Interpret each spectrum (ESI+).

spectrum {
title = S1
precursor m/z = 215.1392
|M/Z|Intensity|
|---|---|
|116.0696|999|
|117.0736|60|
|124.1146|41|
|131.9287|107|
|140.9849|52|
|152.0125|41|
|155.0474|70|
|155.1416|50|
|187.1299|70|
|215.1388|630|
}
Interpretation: Best ion formula, uncertain: C10H19N2O3+. (p = 0.64). Retention time: 0.8 min.
Peak assignments: 116.0696 C5H10NO2+ loss of C5H9NO; 215.1388 C10H19N2O3+ precursor
Chance of each structure for C10H18N2O3 [M+H]+: Valylproline, CC(C)C(N)C(=O)N1CCCC1C(=O)O, p=0.27; not listed, p=0.73

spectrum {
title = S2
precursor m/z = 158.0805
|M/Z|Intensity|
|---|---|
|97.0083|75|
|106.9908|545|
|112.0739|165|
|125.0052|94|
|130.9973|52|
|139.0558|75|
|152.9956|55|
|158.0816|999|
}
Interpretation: Best ion formula, uncertain: C7H12NO3+. This scan alone may not settle the call. Retention time: 0.8 min.

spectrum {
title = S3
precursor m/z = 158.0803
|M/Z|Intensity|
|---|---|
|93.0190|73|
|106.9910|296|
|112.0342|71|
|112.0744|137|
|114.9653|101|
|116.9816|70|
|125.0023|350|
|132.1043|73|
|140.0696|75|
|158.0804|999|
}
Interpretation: The ion is C7H12NO3+. This scan alone may not settle the call. Retention time: 0.9 min.

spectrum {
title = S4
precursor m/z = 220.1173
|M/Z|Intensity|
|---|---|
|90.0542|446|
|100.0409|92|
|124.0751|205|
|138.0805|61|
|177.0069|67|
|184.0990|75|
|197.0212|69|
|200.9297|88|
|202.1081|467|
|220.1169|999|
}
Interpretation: Likely formula C9H17NO5 ([M+H]+, ion C9H18NO5+). (p = 0.89). Retention time: 0.9 min.
Peak assignments: 90.0542 C3H8NO2+; 124.0751 C7H10NO+ loss of C2H8O4; 202.1081 C9H16NO4+ loss of H2O; 220.1169 C9H18NO5+ precursor
Chance of each structure for C9H17NO5 [M+H]+: pantothenic acid, CC(C)(CO)C(O)C(=O)NCCC(=O)O, p=0.43; not listed, p=0.57

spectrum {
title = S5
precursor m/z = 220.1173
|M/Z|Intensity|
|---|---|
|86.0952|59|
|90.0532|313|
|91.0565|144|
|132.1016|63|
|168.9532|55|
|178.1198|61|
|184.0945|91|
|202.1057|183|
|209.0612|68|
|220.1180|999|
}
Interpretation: Likely formula C9H17NO5 ([M+H]+, ion C9H18NO5+). Retention time: 0.9 min.

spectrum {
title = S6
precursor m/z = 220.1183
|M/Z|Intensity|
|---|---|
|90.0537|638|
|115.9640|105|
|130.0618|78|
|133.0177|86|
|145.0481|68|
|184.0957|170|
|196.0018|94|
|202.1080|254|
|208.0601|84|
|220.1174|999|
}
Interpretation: [M+H]+ of C9H17NO5; a weak lead is pantothenic acid, CC(C)(CO)C(O)C(=O)NCCC(=O)O or something close to it. (p = 0.63). Retention time: 1.1 min.
Peak assignments: 90.0537 C3H8NO2+; 184.0957 C9H14NO3+ loss of 2 H2O; 202.1080 C9H16NO4+ loss of H2O; 220.1174 C9H18NO5+ precursor
Chance of each structure for C9H17NO5 [M+H]+: pantothenic acid, CC(C)(CO)C(O)C(=O)NCCC(=O)O, p=0.43; not listed, p=0.57

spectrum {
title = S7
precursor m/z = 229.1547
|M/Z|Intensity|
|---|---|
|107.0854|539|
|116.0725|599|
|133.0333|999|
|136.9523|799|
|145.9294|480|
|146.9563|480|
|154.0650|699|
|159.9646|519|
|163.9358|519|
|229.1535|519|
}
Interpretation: The ion is C11H21N2O3+. This scan alone may not settle the call. Some main peaks are unassigned, so the spectrum may be mixed. Retention time: 1.1 min.

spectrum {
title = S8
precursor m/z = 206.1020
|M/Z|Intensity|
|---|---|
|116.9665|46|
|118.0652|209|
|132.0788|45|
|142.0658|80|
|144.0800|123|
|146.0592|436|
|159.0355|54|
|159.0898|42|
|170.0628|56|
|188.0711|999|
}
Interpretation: Not annotated. Retention time: 1.6 min.

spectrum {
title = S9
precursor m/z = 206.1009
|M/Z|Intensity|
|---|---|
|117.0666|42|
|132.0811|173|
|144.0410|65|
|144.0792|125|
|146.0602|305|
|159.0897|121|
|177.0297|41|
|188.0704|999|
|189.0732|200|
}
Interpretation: [M+H]+ of C11H12N2O2, probably Tryptophan, NC(Cc1c[nH]c2ccccc12)C(=O)O. The selected precursor is its M+1 isotope peak. (p = 0.84). Retention time: 1.6 min.

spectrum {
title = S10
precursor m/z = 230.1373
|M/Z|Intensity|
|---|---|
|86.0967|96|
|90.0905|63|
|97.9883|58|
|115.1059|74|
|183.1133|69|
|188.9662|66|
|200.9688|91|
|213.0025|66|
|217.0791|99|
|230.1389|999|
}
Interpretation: Best ion formula, uncertain: C11H20NO4+. This scan alone may not settle the call. Retention time: 1.6 min.

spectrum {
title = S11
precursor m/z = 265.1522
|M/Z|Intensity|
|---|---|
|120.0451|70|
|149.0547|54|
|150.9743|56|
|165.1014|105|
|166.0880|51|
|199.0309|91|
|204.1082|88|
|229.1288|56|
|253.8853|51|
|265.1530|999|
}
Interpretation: Best ion formula, uncertain: C12H22N2NaO3+. Another ion of the same compound would help confirm this. Retention time: 1.8 min.

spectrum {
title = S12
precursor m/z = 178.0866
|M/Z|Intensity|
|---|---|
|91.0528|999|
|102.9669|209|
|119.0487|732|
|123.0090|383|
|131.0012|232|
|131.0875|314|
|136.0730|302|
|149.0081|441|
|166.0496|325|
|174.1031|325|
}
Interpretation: The ion is C10H12NO2+. Retention time: 1.9 min.

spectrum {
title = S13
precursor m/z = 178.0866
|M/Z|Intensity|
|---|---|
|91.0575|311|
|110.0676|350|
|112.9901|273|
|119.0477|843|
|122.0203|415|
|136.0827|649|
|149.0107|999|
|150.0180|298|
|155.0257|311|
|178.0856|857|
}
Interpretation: The ion is C10H12NO2+. Retention time: 1.9 min.

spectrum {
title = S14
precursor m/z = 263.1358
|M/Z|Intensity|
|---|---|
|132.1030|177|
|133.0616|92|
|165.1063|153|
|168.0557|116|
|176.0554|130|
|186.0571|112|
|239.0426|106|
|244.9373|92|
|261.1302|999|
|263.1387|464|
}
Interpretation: Best ion formula, uncertain: C12H20N2NaO3+. Another ion of the same compound would help confirm this. Retention time: 1.9 min.

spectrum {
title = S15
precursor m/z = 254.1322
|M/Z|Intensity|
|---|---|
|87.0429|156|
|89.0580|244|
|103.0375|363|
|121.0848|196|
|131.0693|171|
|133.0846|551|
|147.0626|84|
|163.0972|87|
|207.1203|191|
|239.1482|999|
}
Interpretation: Low-mass fragments fit 121.0848 C5H13O3+, 87.0429 C4H7O2+. Retention time: 1.9 min.

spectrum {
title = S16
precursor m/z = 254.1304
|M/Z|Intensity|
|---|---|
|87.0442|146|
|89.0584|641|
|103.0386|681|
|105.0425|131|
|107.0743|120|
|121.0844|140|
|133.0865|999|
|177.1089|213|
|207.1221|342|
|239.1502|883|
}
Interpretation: No annotation. Retention time: 2.0 min.

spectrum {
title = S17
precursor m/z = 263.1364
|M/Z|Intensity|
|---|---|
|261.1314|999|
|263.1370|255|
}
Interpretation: Best ion formula, uncertain: C12H20N2NaO3+. Another ion of the same compound would help confirm this. Retention time: 2.0 min.

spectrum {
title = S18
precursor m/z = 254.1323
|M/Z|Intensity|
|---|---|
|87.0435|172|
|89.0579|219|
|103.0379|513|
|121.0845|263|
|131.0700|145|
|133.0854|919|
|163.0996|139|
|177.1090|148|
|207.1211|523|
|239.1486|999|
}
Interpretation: Likely magnesium adduct ion: MgC8H21N3O3Na+. (p = 0.52). Retention time: 2.0 min.

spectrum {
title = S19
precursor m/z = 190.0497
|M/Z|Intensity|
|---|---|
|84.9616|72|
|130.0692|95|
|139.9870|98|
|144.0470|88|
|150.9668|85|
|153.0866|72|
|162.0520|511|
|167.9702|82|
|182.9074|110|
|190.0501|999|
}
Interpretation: The ion is C10H8NO3+. Retention time: 2.0 min.

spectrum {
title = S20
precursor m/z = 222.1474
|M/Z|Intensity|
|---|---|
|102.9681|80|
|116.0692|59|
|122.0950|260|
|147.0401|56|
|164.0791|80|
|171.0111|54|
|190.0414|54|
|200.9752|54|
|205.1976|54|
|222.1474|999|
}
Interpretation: Best ion formula, uncertain: C13H20NO2+. This scan alone may not settle the call. Retention time: 2.1 min.

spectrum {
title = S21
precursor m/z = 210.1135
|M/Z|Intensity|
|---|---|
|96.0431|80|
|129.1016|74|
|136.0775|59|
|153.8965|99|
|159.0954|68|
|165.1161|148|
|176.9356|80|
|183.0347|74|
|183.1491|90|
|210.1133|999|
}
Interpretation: Best ion formula, uncertain: C11H16NO3+. This scan alone may not settle the call. Retention time: 2.1 min.

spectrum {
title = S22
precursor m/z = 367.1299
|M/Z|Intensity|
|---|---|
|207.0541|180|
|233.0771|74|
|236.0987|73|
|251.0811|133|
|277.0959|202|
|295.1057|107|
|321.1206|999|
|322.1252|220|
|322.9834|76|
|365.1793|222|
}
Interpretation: Likely formula C20H18N2O5 ([M+H]+, ion C20H19N2O5+). This scan alone may not settle the call. (p = 0.71). Retention time: 2.2 min.
Peak assignments: 207.0541 C13H7N2O+; 251.0811 C15H11N2O2+; 277.0959 C17H13N2O2+ loss of C3H6O3; 295.1057 C17H15N2O3+ loss of C3H4O2; 321.1206 C19H17N2O3+ loss of CH2O2

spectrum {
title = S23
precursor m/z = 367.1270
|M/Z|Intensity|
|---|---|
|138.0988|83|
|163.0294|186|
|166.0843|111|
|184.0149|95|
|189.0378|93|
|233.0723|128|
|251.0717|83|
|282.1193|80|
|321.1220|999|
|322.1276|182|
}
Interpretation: Likely formula C20H18N2O5 ([M+H]+, ion C20H19N2O5+). This scan alone may not settle the call. (p = 0.74). Retention time: 2.2 min.
Peak assignments: 321.1220 C19H17N2O3+ loss of CH2O2

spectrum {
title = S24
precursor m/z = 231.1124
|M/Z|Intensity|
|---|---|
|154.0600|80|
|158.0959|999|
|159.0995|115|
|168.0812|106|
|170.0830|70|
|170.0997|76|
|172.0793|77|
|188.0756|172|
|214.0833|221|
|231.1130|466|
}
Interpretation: [M+H]+ of C13H14N2O2, probably Tetrahydroharman-3-carboxylic acid, CC1NC(C(=O)O)Cc2c1[nH]c1ccccc21. This scan alone may not settle the call. (p = 0.77). Retention time: 2.3 min.
Peak assignments: 158.0959 C11H12N+ loss of C2H3NO2; 168.0812 C12H10N+ loss of CH5NO2; 231.1130 C13H15N2O2+ precursor
Chance of each structure for C13H14N2O2 [M+H]+: Tetrahydroharman-3-carboxylic acid, CC1NC(C(=O)O)Cc2c1[nH]c1ccccc21, p=0.77; not listed, p=0.23

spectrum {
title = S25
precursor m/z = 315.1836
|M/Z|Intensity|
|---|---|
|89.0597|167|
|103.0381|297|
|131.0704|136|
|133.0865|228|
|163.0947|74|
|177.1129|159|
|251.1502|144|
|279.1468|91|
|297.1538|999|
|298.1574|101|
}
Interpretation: Likely magnesium adduct ion: MgC15H31O3S+. (p = 0.50). Retention time: 2.3 min.

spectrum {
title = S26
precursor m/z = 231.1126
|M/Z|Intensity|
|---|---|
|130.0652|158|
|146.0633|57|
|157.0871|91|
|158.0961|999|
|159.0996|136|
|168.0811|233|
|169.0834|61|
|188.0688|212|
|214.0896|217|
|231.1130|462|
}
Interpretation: [M+H]+ of C13H14N2O2; best candidate, uncertain: Tetrahydroharman-3-carboxylic acid, CC1NC(C(=O)O)Cc2c1[nH]c1ccccc21. This scan alone may not settle the call. (p = 0.68). Retention time: 2.3 min.
Peak assignments: 130.0652 C9H8N+; 158.0961 C11H12N+ loss of C2H3NO2; 168.0811 C12H10N+ loss of CH5NO2; 231.1130 C13H15N2O2+ precursor
Chance of each structure for C13H14N2O2 [M+H]+: Tetrahydroharman-3-carboxylic acid, CC1NC(C(=O)O)Cc2c1[nH]c1ccccc21, p=0.68; CC1c2c([nH]c3ccccc23)CNC1C(=O)O, p=0.03; not listed, p=0.29

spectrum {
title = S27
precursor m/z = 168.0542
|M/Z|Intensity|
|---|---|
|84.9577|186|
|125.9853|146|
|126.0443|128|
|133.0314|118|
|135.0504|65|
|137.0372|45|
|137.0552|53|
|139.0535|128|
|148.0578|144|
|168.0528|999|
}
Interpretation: Losses from the precursor: C2H2O to 126.0443. Retention time: 2.3 min.

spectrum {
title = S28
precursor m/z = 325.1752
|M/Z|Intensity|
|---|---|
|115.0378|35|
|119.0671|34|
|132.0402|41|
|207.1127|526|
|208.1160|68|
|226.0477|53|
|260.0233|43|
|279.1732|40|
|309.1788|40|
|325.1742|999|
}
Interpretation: Best ion formula, uncertain: C16H25N2O5+. This scan alone may not settle the call. (p = 0.60). Retention time: 2.3 min.
Peak assignments: 115.0378 C5H7O3+; 207.1127 C11H15N2O2+; 325.1742 C16H25N2O5+ precursor

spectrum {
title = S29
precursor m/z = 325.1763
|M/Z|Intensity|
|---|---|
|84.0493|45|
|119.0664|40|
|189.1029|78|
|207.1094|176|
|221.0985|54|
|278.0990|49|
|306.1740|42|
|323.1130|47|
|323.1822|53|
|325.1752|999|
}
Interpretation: Best ion formula, uncertain: C16H25N2O5+. This scan alone may not settle the call. Retention time: 2.3 min.

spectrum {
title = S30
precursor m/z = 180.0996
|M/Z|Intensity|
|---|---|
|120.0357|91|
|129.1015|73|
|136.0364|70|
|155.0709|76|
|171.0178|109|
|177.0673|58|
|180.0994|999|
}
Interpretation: Best ion formula, uncertain: C8H15NNaO2+. This scan alone may not settle the call. Retention time: 2.3 min.

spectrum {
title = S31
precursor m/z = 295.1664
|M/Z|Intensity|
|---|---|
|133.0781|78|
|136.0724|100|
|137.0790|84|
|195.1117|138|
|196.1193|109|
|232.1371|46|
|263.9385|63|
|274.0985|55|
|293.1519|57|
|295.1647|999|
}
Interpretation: The ion is C15H23N2O4+. This scan alone may not settle the call. Retention time: 2.3 min.

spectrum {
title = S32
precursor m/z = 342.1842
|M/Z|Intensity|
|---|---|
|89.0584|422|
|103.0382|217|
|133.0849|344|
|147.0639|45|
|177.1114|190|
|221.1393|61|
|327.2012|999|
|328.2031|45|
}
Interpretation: Likely magnesium adduct ion: MgC18H28N3S+. (p = 0.64). Retention time: 2.4 min.

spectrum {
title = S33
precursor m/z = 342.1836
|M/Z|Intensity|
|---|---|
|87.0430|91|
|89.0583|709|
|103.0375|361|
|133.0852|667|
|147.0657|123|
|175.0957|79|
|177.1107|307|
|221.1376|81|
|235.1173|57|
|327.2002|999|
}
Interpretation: Likely magnesium adduct ion: MgC18H28N3S+. (p = 0.64). Retention time: 2.4 min.

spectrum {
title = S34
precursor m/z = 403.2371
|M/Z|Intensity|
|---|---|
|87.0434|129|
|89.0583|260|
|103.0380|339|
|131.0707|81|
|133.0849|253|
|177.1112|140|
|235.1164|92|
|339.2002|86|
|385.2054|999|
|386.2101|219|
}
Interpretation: Likely magnesium adduct ion: MgC14H36N4O6Na+. (p = 0.73). Retention time: 2.6 min.

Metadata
Organism: Homo sapiens
Instrument: maXis
Study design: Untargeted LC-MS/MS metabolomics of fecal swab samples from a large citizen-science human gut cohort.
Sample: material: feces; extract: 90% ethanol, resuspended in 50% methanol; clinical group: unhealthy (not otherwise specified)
Project: AmericanGut3K dataset
